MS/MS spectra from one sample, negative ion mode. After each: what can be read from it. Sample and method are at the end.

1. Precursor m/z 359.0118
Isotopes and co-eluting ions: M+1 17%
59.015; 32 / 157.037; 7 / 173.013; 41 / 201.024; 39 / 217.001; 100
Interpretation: By mass alone: 59.015 C2H3O2-. Candidate ion formulas, none certain: C8H12N2O12P- (score 0.16, explains 100%). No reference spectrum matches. Retention time: 3.1 min. CE 30.

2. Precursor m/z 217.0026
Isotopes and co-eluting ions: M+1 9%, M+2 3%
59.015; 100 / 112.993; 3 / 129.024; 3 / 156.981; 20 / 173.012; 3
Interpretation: Precursor loses C2H4O2 to 156.981. By mass alone: 59.015 C2H3O2-. Candidate ion formulas, none certain: C5H5N4O4S- (score 0.50, explains 91%); C4H11O6P2- (score 0.49, explains 91%). The first would be C5H6N4O4S as [M-H]-. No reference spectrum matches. Retention time: 3.1 min. CE 30.

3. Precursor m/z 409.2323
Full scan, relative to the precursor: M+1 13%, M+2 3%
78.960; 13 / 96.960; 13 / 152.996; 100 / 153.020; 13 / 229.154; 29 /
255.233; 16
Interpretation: A weak lead: LPA 16:0, C19H39O7P, [M-H]-. Confidence 0.60. Retention time: 3.1 min. CE 30.
Annotated peaks: 255.233 C16H31O2- | 153.020 C7H5O4- | 152.996 C3H6O5P- | 78.960 O3P-

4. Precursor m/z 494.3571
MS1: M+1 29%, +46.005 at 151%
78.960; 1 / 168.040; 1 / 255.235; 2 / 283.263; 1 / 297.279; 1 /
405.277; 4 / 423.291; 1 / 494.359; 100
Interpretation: Ion formula probably C25H53NO6P-. Possibly formed in the source. Confidence 0.64. Retention time: 3.1 min. CE 30.
Annotated peaks: 494.359 C25H53NO6P- (precursor) | 405.277 C21H42O5P- (C4H11NO lost) | 297.279 C19H37O2- | 283.263 C18H35O2- | 78.960 O3P-

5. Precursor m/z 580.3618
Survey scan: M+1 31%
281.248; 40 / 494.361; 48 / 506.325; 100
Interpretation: A weak lead: LPC 18:1, C26H52NO7P, [M+CH3COO]-. Confidence 0.54. Retention time: 3.1 min. CE 30.
Annotated peaks: 506.325 C25H49NO7P- (C3H6O2 lost) | 494.361 C25H53NO6P- (C3H2O3 lost) | 281.248 C18H33O2-

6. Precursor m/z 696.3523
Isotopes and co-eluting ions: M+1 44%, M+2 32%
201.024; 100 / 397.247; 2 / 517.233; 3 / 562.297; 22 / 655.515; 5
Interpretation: Candidate ion formulas, none certain: C35H54NO13- (score 0.09, explains 90%). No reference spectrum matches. Retention time: 3.1 min. CE 30.

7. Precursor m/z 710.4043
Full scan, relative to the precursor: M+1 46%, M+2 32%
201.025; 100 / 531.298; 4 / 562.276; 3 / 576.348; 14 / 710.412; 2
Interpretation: Candidate ion formulas, none certain: C37H61NO10P- (score 0.20, explains 100%). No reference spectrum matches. Retention time: 3.1 min. CE 30.

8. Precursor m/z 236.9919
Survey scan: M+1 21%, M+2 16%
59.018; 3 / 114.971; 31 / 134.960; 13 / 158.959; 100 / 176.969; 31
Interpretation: Likely inorganic or metal-containing ion. Confidence 0.80. Retention time: 3.1 min. CE 30.

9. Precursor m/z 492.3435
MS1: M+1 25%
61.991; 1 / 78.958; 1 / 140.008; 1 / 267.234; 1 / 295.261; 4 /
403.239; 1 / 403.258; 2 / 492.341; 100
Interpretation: Ion formula probably C25H51NO6P-. This scan alone may not settle the call. Confidence 0.81. Retention time: 3.1 min. CE 30.
Annotated peaks: 492.341 C25H51NO6P- (precursor) | 403.258 C21H40O5P- (C4H11NO lost) | 295.261 C19H35O2- | 267.234 C17H31O2- | 78.958 O3P-

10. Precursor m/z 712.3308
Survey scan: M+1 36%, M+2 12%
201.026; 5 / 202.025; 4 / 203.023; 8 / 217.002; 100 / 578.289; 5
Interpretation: Candidate ion formulas, none certain: C38H50NO12- (score 0.47, explains 94%); C31H55NO15P- (score 0.27, explains 100%); C35H54NO12S- (score 0.25, explains 100%). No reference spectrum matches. Retention time: 3.1 min. CE 30.

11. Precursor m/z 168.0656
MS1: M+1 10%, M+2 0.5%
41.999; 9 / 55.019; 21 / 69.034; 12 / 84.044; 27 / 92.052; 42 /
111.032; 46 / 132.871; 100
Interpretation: Composition C8H10NO3-; not identified further. This scan alone may not settle the call. Much of the strong signal is not assigned to this ion. Retention time: 3.1 min. CE 30.

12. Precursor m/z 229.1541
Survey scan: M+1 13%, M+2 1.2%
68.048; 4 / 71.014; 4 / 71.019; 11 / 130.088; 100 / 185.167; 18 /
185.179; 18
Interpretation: Ion formula probably C11H21N2O3-. Likely class: Carboxylic acids and derivatives. Confidence 0.52. Retention time: 3.1 min. CE 30.
Ranked candidates for C11H22N2O3 [M-H]-: 2-(5-aminopentanoylamino)-4-methylpentanoic acid, CC(C)CC(NC(=O)CCCCN)C(=O)O, p=0.20 | Valylleucine, CC(C)CC(NC(=O)C(N)C(C)C)C(=O)O, p=0.05 | not listed, p=0.75
Annotated peaks: 185.167 C10H21N2O- (CO2 lost) | 130.088 C6H12NO2- (C5H9NO lost)

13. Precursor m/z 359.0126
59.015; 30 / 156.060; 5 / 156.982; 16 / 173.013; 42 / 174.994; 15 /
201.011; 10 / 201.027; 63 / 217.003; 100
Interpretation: By mass alone: 59.015 C2H3O2-. Candidate ion formulas, none certain: C13H13Cl2N4O2S- (score 0.40, explains 100%). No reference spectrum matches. Retention time: 3.1 min. CE 30.

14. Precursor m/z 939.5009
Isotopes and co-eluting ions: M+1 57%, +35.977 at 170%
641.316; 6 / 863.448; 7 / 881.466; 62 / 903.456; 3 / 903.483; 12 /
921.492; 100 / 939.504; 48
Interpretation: Precursor loses H2O to 921.492, 2 H2O to 903.483. Formula: undetermined. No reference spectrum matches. Retention time: 3.1 min. CE 30.

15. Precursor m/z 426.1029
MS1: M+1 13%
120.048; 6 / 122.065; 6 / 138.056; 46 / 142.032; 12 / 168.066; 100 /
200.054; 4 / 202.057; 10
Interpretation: Candidate ion formulas, none certain: C15H24NO11S- (score 0.21, explains 96%); C22H21ClN3O2S- (score 0.21, explains 100%). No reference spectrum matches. Retention time: 3.1 min. CE 30.

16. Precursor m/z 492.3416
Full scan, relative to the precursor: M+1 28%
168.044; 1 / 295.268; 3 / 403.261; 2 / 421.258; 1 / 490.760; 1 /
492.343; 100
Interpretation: Ion formula probably C25H51NO6P-. This scan alone may not settle the call. Retention time: 3.1 min. CE 30.

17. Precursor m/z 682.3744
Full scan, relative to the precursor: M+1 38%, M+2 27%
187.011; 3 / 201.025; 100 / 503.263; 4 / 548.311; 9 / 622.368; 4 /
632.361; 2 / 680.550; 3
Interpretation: Candidate ion formulas, none certain: C35H56NO12- (score 0.13, explains 93%). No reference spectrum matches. Retention time: 3.1 min. CE 30.

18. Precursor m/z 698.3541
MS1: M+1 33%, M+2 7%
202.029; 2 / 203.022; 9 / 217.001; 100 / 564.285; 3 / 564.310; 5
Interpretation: Candidate ion formulas, none certain: C38H52NO11- (score 0.14, explains 96%). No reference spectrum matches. Retention time: 3.1 min. CE 30.

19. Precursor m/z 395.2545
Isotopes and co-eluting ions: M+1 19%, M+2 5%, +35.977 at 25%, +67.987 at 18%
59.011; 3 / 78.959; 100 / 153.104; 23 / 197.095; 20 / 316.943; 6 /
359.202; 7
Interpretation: Candidate ion formulas, none certain: C19H40O6P- (score 0.72, explains 74%). The first would be C19H41O6P as [M-H]-. Under C19H40O6P-: peaks explained: 197.095 C7H18O4P-, 78.959 O3P-. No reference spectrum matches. Retention time: 3.2 min. CE 30.

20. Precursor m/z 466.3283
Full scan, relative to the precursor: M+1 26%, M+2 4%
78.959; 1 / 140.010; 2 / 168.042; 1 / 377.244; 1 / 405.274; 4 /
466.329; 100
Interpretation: A weak lead: LPE O-18:0, C23H50NO6P, [M-H]-. Confidence 0.58. Retention time: 3.2 min. CE 30.
Annotated peaks: 466.329 C23H49NO6P- (precursor) | 405.274 C21H42O5P- (C2H7NO lost) | 377.244 C19H38O5P- (C4H11NO lost) | 168.042 C4H11NO4P- | 140.010 C2H7NO4P- | 78.959 O3P-

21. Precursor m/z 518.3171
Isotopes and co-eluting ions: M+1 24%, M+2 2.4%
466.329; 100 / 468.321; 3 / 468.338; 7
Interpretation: Ion formula probably C26H49NO7P-. Another ion of the same compound would help confirm this. Retention time: 3.2 min. CE 30.

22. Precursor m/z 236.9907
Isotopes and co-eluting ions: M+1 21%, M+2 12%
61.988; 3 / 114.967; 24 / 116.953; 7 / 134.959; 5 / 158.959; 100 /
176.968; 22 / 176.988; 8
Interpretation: Likely inorganic or metal-containing ion. Confidence 0.80. Retention time: 3.2 min. CE 30.

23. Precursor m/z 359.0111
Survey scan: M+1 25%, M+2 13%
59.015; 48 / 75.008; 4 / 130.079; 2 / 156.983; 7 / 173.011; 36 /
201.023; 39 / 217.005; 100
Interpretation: By mass alone: 59.015 C2H3O2-. Candidate ion formulas, none certain: C11H11N4O6S2- (score 0.39, explains 100%). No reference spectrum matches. Retention time: 3.2 min. CE 30.

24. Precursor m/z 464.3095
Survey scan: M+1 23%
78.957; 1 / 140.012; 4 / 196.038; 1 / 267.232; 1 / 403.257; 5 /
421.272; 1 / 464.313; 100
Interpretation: Composition C23H47NO6P-; not identified further. Likely class: Glycerophospholipids. Confidence 0.99. Retention time: 3.2 min. CE 30.
Annotated peaks: 464.313 C23H47NO6P- (precursor) | 421.272 C21H42O6P- (C2H5N lost) | 267.232 C17H31O2- | 140.012 C2H7NO4P-

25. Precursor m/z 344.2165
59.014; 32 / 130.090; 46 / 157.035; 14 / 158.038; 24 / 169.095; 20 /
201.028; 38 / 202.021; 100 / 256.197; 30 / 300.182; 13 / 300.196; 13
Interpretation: Composition C16H30N3O5-; not identified further. This scan alone may not settle the call. Much of the strong signal is not assigned to this ion. The spectrum may be mixed. Retention time: 3.2 min. CE 30.

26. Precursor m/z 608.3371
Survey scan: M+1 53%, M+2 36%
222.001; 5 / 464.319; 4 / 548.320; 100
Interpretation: Precursor loses C2H4O2 to 548.320. Candidate ion formulas, none certain: C32H50NO10- (score 0.09, explains 94%). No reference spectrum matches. Retention time: 3.2 min. CE 30.

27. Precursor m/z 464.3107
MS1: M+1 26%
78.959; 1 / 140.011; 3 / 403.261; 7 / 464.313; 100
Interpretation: Probably LPE O-18:1, C23H48NO6P, as [M-H]-. Confidence 0.82. Retention time: 3.2 min. CE 30.
Annotated peaks: 464.313 C23H47NO6P- (precursor) | 403.261 C21H40O5P- (C2H7NO lost) | 140.011 C2H7NO4P- | 78.959 O3P-

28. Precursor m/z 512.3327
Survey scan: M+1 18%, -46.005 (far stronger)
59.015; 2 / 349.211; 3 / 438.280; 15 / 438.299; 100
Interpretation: Ion formula probably C24H51NO8P-. Another ion of the same compound would help confirm this. Confidence 0.89. Retention time: 3.2 min. CE 30.
Annotated peaks: 438.299 C21H45NO6P- (C3H6O2 lost)

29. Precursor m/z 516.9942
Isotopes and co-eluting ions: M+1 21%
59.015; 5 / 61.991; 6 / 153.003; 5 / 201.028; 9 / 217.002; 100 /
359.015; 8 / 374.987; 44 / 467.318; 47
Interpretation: Likely metal adduct ion. Confidence 0.51. Retention time: 3.3 min. CE 30.

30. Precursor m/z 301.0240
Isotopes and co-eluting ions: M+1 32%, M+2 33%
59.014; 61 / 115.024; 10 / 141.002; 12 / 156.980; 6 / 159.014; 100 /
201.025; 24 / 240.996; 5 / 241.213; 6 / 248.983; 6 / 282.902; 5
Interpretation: By mass alone: 59.014 C2H3O2-. Formula: undetermined. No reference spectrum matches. Retention time: 3.3 min. CE 30.

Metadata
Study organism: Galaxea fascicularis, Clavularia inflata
Acquired on: ABI Sciex 6600 TripleTOF
Material: whole coral holobiont
Method: HILIC, negative mode
Treatment: heat stress (33 °C)
Time: 72 h
This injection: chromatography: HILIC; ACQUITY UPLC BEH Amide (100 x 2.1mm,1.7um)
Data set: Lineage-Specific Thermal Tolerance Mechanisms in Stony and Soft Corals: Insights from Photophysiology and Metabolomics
